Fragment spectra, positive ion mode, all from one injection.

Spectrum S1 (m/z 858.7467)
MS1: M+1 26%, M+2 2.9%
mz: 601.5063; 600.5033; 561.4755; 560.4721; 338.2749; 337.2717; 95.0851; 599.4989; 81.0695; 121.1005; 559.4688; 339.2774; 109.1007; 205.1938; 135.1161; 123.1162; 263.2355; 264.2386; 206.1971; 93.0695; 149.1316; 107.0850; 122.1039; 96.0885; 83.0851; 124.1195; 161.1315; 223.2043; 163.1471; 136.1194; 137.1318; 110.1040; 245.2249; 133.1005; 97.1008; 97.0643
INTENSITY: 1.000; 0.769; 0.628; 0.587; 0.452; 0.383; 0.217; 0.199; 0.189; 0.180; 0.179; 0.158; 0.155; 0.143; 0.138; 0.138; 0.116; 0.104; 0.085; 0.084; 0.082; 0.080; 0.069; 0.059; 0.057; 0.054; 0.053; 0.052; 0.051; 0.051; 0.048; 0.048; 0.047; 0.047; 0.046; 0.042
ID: Best ion formula, uncertain: C54H98NO6+. Likely class: Glycerolipids. What was isolated is the M+2 isotope of that ion. Confidence 0.89. Eluted at 14.3 min. Collision energy 27.

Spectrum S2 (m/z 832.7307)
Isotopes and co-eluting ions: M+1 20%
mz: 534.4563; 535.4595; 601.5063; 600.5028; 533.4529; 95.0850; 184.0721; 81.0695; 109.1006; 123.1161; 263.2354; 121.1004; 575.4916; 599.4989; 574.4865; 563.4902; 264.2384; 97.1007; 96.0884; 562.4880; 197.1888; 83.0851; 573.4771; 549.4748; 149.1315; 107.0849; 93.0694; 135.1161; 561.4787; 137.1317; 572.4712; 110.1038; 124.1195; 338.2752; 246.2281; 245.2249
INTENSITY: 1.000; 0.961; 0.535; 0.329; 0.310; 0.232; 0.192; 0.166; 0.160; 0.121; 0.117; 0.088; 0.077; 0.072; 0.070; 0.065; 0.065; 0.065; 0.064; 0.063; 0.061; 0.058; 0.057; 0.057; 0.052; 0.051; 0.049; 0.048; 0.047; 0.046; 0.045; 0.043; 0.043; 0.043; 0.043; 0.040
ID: Best ion formula, uncertain: C52H96NO6+. What was isolated is the M+2 isotope of that ion. Confidence 0.74. Eluted at 14.2 min. Collision energy 27.

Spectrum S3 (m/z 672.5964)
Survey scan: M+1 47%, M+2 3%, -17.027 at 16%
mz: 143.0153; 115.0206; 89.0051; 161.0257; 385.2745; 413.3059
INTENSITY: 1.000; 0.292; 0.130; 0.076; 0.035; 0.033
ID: [M+NH4]+ of C40H78O4S; a weak lead is hexadecyl 3-(3-octadecoxy-3-oxopropyl)sulfanylpropanoate, CCCCCCCCCCCCCCCCCCOC(=O)CCSCCC(=O)OCCCCCCCCCCCCCCCC or something close to it. Confidence 0.55. Eluted at 14.2 min. Collision energy 27.
Assigned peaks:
  m/z 89.0051 C3H5OS+
  m/z 115.0206 C5H7OS+
  m/z 143.0153 C6H7O2S+
  m/z 161.0257 C6H9O3S+
Structure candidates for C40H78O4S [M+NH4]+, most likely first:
  hexadecyl 3-(3-octadecoxy-3-oxopropyl)sulfanylpropanoate, CCCCCCCCCCCCCCCCCCOC(=O)CCSCCC(=O)OCCCCCCCCCCCCCCCC, p=55%
  not listed, p=45%

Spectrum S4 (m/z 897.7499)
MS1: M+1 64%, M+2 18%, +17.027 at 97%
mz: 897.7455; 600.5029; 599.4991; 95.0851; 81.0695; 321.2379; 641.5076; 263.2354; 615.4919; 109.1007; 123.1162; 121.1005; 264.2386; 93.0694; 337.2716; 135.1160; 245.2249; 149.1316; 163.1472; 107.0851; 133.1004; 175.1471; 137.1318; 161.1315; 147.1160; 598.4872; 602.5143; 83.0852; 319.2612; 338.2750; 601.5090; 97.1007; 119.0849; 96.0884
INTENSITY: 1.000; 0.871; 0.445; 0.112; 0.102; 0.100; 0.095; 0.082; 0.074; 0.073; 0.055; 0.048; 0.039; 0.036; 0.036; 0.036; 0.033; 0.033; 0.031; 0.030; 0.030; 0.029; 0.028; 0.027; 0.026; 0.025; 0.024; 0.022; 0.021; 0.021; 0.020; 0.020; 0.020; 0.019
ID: Best ion formula, uncertain: C57H101O7+. This ion alone may not settle the call. Confidence 0.71. Eluted at 14.3 min. Collision energy 27.
Assigned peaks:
  m/z 81.0695 C6H9+
  m/z 93.0694 C7H9+
  m/z 95.0851 C7H11+
  m/z 109.1007 C8H13+
  m/z 121.1005 C9H13+
  m/z 123.1162 C9H15+
  m/z 135.1160 C10H15+
  m/z 263.2354 C18H31O+
  m/z 321.2379 C20H33O3+
  m/z 337.2716 C21H37O3+
  m/z 599.4991 C39H67O4+
  m/z 615.4919 C39H67O5+
  m/z 641.5076 C41H69O5+
  m/z 897.7455 precursor

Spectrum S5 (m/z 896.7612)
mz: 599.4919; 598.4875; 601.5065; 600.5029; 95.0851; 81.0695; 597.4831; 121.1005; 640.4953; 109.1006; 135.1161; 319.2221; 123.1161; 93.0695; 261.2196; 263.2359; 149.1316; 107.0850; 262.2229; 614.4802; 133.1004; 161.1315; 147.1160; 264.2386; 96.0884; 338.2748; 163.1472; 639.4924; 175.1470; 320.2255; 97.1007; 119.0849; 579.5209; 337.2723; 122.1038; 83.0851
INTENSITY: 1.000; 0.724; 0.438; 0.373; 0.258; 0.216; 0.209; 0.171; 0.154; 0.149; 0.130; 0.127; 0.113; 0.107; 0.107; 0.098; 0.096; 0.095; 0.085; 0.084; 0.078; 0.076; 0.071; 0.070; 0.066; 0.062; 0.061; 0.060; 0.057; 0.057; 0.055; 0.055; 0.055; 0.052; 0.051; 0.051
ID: Ion formula C57H102NO6+; adduct and structure open. Likely class: Glycerolipids. A better scan would help confirm this. Confidence 0.90. Eluted at 14.2 min. Collision energy 27.
Assigned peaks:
  m/z 81.0695 C6H9+
  m/z 83.0851 C6H11+
  m/z 93.0695 C7H9+
  m/z 95.0851 C7H11+
  m/z 97.1007 C7H13+
  m/z 107.0850 C8H11+
  m/z 109.1006 C8H13+
  m/z 119.0849 C9H11+
  m/z 121.1005 C9H13+
  m/z 123.1161 C9H15+
  m/z 133.1004 C10H13+
  m/z 135.1161 C10H15+
  m/z 147.1160 C11H15+
  m/z 149.1316 C11H17+
  m/z 161.1315 C12H17+
  m/z 163.1472 C12H19+
  m/z 175.1470 C13H19+
  m/z 261.2196 C18H29O+
  m/z 263.2359 C18H31O+
  m/z 337.2723 C21H37O3+
  m/z 597.4831 C39H65O4+
  m/z 639.4924 C41H67O5+
  m/z 640.4953 C40H66NO5+

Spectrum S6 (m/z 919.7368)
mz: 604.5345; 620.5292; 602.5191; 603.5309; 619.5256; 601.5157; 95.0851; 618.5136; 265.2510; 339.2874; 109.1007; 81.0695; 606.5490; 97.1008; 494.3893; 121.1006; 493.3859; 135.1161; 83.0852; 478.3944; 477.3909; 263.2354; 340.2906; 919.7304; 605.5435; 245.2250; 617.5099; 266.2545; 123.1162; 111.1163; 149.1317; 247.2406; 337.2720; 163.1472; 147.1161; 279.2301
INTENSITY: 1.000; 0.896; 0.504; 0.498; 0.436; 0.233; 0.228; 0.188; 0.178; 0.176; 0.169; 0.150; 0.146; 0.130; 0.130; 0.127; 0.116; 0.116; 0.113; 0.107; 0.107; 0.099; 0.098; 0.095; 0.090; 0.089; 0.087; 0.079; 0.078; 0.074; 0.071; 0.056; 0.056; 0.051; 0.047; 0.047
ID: Best ion formula, uncertain: C57H100NaO7+. The spectrum may be mixed. Eluted at 14.2 min. Collision energy 27.
Assigned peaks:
  m/z 81.0695 C6H9+
  m/z 83.0852 C6H11+
  m/z 95.0851 C7H11+
  m/z 97.1008 C7H13+
  m/z 109.1007 C8H13+
  m/z 111.1163 C8H15+
  m/z 121.1006 C9H13+
  m/z 123.1162 C9H15+
  m/z 135.1161 C10H15+
  m/z 147.1161 C11H15+
  m/z 149.1317 C11H17+
  m/z 163.1472 C12H19+
  m/z 245.2250 C18H29+
  m/z 247.2406 C18H31+
  m/z 263.2354 C18H31O+
  m/z 919.7304 precursor

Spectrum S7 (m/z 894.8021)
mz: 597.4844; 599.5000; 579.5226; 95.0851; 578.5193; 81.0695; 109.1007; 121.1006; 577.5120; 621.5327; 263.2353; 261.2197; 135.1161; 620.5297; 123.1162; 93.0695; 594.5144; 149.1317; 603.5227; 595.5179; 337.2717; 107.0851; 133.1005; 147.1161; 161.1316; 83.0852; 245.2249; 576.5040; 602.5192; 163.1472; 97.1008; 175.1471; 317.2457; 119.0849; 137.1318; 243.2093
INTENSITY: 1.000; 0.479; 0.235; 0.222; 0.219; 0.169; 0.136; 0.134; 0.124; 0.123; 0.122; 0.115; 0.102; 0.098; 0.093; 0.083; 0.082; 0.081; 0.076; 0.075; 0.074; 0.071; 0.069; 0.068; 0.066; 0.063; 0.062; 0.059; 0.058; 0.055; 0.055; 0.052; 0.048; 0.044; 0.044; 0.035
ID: Best ion formula, uncertain: C55H106NO7+. Likely class: Glycerolipids. What was isolated is the M+2 isotope of that ion. Confidence 0.90. The spectrum may be mixed. Eluted at 14.3 min. Collision energy 27.

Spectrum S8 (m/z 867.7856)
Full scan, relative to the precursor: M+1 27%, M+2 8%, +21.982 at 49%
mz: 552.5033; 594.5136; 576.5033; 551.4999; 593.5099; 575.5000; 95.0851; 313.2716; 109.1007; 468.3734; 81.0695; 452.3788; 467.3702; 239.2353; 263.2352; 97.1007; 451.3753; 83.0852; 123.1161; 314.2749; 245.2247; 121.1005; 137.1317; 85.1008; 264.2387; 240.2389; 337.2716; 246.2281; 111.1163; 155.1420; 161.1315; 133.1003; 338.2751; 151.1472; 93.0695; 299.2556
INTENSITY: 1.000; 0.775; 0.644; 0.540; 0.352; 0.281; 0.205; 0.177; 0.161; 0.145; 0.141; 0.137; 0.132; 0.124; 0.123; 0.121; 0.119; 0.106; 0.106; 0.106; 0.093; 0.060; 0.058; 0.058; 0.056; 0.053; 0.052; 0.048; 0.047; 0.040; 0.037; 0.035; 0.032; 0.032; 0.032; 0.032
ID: Best ion formula, uncertain: C53H104NO7+. Eluted at 14.2 min. Collision energy 27.

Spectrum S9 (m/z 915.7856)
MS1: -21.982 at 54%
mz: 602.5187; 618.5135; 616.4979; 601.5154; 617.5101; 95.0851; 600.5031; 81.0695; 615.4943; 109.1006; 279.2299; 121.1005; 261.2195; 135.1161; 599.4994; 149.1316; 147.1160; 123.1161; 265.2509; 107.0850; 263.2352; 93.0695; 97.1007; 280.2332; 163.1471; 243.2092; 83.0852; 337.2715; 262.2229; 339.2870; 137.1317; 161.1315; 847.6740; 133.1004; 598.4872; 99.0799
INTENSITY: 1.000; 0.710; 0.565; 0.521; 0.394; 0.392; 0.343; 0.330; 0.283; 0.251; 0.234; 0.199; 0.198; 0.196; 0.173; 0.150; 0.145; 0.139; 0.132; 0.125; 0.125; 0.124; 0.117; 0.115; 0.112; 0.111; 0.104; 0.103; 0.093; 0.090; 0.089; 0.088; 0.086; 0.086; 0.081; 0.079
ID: Best ion formula, uncertain: C57H104NO7+. Eluted at 14.2 min. Collision energy 27.

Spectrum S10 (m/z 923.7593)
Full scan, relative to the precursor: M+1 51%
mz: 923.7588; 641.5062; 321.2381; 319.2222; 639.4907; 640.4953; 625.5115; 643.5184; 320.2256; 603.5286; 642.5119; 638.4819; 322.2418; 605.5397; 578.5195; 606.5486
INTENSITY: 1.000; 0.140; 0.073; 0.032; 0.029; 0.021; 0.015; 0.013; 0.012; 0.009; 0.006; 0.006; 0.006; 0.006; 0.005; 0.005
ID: Best ion formula, uncertain: C57H104NaO7+. Eluted at 14.2 min. Collision energy 27.
Assigned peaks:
  m/z 639.4907 C39H68NaO5+
  m/z 643.5184 C39H72NaO5+
  m/z 923.7588 precursor

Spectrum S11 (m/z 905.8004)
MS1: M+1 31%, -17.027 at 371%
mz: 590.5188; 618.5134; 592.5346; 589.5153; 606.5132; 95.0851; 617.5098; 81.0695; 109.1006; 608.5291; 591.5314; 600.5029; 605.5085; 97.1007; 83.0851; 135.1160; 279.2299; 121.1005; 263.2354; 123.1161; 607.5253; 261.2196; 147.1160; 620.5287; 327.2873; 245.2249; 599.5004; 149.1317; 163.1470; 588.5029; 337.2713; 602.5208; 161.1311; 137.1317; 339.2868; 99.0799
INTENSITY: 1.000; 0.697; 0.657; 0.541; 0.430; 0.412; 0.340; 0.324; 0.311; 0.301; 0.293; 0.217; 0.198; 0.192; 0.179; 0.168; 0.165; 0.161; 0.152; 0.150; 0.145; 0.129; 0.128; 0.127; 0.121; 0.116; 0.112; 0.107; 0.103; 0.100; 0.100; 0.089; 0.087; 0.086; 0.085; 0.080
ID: Best ion formula, uncertain: C56H106NO7+. Eluted at 14.2 min. Collision energy 27.

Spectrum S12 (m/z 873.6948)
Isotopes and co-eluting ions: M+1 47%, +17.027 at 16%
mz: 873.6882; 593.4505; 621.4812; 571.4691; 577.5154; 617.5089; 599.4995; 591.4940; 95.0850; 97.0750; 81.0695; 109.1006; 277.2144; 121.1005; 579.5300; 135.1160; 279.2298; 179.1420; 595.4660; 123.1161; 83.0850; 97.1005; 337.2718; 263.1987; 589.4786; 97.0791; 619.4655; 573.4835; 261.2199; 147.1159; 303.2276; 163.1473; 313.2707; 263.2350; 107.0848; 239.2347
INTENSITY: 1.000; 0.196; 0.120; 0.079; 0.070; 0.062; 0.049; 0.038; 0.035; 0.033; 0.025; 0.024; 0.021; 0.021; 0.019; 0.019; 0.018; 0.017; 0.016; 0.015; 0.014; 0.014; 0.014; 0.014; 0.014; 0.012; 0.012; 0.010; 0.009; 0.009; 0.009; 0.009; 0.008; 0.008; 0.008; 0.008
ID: Best ion formula, uncertain: C55H94NaO6+. Eluted at 14.1 min. Collision energy 27.
Assigned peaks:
  m/z 81.0695 C6H9+
  m/z 83.0850 C6H11+
  m/z 95.0850 C7H11+
  m/z 97.1005 C7H13+
  m/z 107.0848 C8H11+
  m/z 109.1006 C8H13+
  m/z 121.1005 C9H13+
  m/z 123.1161 C9H15+
  m/z 135.1160 C10H15+
  m/z 147.1159 C11H15+
  m/z 163.1473 C12H19+
  m/z 179.1420 C12H19O+
  m/z 239.2347 C16H31O+
  m/z 261.2199 C18H29O+
  m/z 313.2707 C19H37O3+
  m/z 873.6882 precursor

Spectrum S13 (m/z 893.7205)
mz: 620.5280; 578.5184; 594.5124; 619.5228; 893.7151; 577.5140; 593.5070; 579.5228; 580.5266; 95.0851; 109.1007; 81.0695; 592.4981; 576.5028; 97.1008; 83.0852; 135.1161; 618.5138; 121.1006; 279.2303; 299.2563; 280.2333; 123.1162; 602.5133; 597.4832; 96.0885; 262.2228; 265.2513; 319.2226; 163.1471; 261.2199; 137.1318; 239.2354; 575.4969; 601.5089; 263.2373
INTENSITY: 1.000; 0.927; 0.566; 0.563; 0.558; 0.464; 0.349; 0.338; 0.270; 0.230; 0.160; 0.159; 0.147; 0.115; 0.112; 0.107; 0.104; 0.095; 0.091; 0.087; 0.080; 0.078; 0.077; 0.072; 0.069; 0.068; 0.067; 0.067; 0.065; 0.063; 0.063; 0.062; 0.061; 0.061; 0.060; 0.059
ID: Best ion formula, uncertain: C55H98NaO7+. The spectrum may be mixed. Eluted at 14.1 min. Collision energy 27.
Assigned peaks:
  m/z 81.0695 C6H9+
  m/z 83.0852 C6H11+
  m/z 95.0851 C7H11+
  m/z 97.1008 C7H13+
  m/z 109.1007 C8H13+
  m/z 121.1006 C9H13+
  m/z 123.1162 C9H15+
  m/z 135.1161 C10H15+
  m/z 137.1318 C10H17+
  m/z 163.1471 C12H19+
  m/z 239.2354 C16H31O+
  m/z 261.2199 C18H29O+
  m/z 263.2373 C18H31O+
  m/z 265.2513 C18H33O+
  m/z 299.2563 C18H35O3+
  m/z 601.5089 C37H70NaO4+
  m/z 893.7151 precursor

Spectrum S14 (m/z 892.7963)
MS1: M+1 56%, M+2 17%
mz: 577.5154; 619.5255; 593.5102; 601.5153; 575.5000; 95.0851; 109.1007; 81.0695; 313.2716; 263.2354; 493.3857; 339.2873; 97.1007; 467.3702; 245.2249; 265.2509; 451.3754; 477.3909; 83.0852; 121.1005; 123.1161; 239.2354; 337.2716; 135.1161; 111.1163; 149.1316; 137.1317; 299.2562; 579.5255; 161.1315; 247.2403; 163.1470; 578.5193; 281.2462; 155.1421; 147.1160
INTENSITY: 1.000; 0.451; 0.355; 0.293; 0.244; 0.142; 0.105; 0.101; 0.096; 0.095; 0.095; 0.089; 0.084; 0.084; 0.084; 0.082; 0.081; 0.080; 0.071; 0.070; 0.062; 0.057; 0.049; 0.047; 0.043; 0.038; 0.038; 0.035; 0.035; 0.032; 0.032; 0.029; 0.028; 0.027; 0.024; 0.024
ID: C55H106NO7+; most likely C55H102O7 as [M+NH4]+. No structure assigned. Likely class: Glycerolipids. Confidence 0.97. Eluted at 14.3 min. Collision energy 27.
Assigned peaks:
  m/z 81.0695 C6H9+
  m/z 83.0852 C6H11+
  m/z 95.0851 C7H11+
  m/z 97.1007 C7H13+
  m/z 109.1007 C8H13+
  m/z 111.1163 C8H15+
  m/z 121.1005 C9H13+
  m/z 123.1161 C9H15+
  m/z 135.1161 C10H15+
  m/z 239.2354 C16H31O+
  m/z 245.2249 C18H29+
  m/z 263.2354 C18H31O+
  m/z 265.2509 C18H33O+
  m/z 313.2716 C19H37O3+
  m/z 337.2716 C21H37O3+
  m/z 339.2873 C21H39O3+
  m/z 451.3754 C28H51O4+
  m/z 467.3702 C28H51O5+
  m/z 477.3909 C30H53O4+
  m/z 493.3857 C30H53O5+
  m/z 575.5000 C37H67O4+
  m/z 577.5154 C37H69O4+
  m/z 593.5102 C37H69O5+
  m/z 619.5255 C39H71O5+

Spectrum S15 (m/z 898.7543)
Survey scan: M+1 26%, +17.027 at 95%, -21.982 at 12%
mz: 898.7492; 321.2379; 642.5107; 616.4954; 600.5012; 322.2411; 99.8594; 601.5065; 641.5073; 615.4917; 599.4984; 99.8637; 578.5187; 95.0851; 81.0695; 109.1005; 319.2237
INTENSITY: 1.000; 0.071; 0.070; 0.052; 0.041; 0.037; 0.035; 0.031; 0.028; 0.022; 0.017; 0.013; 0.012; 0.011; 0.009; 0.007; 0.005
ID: Small ions: 109.1005 C8H13+, 95.0851 C7H11+, 81.0695 C6H9+. Eluted at 14.3 min. Collision energy 27.

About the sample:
Source: Helicoverpa armigera
Mass spectrometer: Thermo Fusion Tribrid Orbitrap
Sample metadata: treatment: artificial diet with rCanPI-7 protease inhibitor; material: whole larvae; method: positive mode; time: mid response (12-24 h); medium: artificial diet; sample source: Mid
Title: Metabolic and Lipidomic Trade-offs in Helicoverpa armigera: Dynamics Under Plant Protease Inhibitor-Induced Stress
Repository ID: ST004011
